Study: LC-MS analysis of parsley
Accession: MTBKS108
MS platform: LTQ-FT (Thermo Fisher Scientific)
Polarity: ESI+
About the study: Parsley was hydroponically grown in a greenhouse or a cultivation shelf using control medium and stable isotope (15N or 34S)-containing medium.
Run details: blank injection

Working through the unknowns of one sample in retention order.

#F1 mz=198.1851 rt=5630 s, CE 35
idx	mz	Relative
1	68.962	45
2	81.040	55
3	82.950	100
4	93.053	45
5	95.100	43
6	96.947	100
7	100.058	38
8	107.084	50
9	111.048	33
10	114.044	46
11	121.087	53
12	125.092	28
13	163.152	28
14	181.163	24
Ion formula probably C12H24NO+. Some main peaks are unassigned, so the spectrum may be mixed.

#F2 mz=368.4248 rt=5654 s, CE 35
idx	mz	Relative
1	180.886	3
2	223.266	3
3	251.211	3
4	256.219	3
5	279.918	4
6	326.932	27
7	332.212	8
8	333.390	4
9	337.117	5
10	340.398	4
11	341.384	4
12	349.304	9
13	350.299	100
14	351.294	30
Ion formula probably C25H54N+. Some main peaks are unassigned, so the spectrum may be mixed. The spectrum may be mixed.

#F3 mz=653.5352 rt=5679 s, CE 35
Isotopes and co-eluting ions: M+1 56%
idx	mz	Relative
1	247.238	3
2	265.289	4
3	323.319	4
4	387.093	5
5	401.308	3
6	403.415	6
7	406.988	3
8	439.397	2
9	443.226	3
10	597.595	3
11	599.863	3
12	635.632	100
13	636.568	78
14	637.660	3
Likely inorganic or metal-containing ion. A better scan would help confirm this.

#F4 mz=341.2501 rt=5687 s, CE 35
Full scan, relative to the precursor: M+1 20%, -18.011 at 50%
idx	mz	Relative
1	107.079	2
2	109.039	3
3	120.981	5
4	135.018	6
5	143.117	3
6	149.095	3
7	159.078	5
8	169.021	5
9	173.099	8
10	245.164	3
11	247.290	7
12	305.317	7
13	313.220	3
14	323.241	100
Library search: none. Formula candidates: C20H37O2S+ (score 0.11, explains 31%).

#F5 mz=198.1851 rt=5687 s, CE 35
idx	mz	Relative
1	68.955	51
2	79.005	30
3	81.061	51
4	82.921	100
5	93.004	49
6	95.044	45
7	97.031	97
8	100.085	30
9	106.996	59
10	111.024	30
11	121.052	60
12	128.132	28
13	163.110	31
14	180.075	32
Ion formula probably C12H24NO+. A better scan would help confirm this. Some main peaks are unassigned, so the spectrum may be mixed. The spectrum may be mixed.

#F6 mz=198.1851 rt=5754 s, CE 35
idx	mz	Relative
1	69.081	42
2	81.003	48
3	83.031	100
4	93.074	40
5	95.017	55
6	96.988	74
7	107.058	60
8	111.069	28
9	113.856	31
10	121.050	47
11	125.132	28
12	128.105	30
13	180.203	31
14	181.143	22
Ion formula probably C12H24NO+. Some main peaks are unassigned, so the spectrum may be mixed. The spectrum may be mixed.

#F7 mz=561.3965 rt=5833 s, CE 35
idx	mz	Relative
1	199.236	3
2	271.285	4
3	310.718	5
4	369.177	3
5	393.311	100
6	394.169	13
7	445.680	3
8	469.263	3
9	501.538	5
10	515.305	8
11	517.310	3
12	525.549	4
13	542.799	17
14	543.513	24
Ion formula probably C28H58NaO9+. This ion alone may not settle the call. Some main peaks are unassigned, so the spectrum may be mixed. The spectrum may be mixed.

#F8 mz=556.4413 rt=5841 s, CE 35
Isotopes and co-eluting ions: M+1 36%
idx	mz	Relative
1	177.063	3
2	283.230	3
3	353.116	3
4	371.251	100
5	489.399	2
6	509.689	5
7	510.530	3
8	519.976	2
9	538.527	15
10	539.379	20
Ion formula probably C28H62NO9+. A better scan would help confirm this.

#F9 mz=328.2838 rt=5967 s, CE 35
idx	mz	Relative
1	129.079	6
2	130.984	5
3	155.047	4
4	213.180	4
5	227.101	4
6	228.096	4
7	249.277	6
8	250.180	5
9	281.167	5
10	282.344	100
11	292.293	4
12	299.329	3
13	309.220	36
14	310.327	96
Ion formula probably C19H38NO3+. A better scan would help confirm this. Some main peaks are unassigned, so the spectrum may be mixed. The spectrum may be mixed.

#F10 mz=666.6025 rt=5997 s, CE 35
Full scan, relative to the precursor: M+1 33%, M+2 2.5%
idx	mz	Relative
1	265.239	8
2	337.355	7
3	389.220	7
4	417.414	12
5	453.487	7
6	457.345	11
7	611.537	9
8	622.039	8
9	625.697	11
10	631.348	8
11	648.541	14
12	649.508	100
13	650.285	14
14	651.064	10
Ion formula probably C41H80NO5+. A better scan would help confirm this. Some main peaks are unassigned, so the spectrum may be mixed.

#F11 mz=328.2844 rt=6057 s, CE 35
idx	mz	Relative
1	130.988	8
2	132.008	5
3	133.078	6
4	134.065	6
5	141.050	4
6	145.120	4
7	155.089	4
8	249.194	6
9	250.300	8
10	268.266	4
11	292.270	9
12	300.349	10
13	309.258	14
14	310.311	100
Ion formula probably C19H38NO3+. Some main peaks are unassigned, so the spectrum may be mixed. The spectrum may be mixed.

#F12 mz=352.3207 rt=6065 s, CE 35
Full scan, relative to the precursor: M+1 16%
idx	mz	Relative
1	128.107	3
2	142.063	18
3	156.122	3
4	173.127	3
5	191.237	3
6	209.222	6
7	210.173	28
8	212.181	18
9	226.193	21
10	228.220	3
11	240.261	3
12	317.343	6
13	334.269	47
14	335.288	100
Ion formula probably C22H42NO2+. A better scan would help confirm this. Some main peaks are unassigned, so the spectrum may be mixed.

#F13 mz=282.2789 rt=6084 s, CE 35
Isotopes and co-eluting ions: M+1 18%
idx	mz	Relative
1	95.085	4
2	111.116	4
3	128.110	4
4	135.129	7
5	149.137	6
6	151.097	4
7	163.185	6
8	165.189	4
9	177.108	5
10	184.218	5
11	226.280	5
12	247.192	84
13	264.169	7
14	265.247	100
Ion formula probably C18H36NO+. Some main peaks are unassigned, so the spectrum may be mixed.

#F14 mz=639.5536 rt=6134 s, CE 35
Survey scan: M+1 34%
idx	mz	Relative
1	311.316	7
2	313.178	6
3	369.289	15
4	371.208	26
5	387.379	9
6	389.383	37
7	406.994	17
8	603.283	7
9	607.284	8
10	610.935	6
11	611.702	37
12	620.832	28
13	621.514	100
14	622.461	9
Ion formula probably C39H75O6+. A better scan would help confirm this. Some main peaks are unassigned, so the spectrum may be mixed.

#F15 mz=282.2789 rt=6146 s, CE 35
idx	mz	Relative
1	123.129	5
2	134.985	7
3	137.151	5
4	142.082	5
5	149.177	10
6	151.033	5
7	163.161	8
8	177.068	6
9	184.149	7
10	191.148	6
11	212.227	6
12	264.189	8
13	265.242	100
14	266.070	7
Ion formula probably C18H36NO+.

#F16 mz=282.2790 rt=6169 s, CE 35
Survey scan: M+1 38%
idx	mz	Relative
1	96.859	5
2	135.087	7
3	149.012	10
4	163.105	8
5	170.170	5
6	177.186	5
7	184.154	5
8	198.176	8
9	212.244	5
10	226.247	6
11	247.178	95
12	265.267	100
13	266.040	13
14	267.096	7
Ion formula probably C18H36NO+. Some main peaks are unassigned, so the spectrum may be mixed.

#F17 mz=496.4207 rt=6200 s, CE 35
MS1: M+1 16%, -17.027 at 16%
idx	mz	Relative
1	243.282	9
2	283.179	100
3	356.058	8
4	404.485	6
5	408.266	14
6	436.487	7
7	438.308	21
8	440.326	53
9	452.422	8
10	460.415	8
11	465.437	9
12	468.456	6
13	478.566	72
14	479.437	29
Ion formula probably C26H58NO7+. Some main peaks are unassigned, so the spectrum may be mixed.

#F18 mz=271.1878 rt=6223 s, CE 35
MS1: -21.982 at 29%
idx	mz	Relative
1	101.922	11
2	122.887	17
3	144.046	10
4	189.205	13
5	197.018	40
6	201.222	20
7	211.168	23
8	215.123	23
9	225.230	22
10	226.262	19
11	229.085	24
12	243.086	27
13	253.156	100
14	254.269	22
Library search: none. No formula scored well. Losses from the precursor: C2H4O2 to 211.168.

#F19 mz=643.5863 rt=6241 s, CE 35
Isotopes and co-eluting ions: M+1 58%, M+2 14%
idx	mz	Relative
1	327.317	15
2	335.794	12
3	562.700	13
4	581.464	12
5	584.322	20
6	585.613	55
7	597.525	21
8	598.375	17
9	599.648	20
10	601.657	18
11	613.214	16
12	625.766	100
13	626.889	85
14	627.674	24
Likely inorganic or metal-containing ion.

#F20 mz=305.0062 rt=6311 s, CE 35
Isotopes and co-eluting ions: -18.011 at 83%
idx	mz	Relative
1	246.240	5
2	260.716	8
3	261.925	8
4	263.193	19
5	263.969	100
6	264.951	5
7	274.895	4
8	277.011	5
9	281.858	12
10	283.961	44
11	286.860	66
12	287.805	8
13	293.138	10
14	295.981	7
Likely inorganic or metal-containing ion.

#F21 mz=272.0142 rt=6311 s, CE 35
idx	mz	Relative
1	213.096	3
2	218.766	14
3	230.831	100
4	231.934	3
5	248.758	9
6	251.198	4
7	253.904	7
Likely inorganic or metal-containing ion.

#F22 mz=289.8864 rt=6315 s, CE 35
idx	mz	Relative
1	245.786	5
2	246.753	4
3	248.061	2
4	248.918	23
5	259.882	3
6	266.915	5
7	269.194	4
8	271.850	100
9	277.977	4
Likely inorganic or metal-containing ion.

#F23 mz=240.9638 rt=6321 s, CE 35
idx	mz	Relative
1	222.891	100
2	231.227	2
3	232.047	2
Likely inorganic or metal-containing ion.
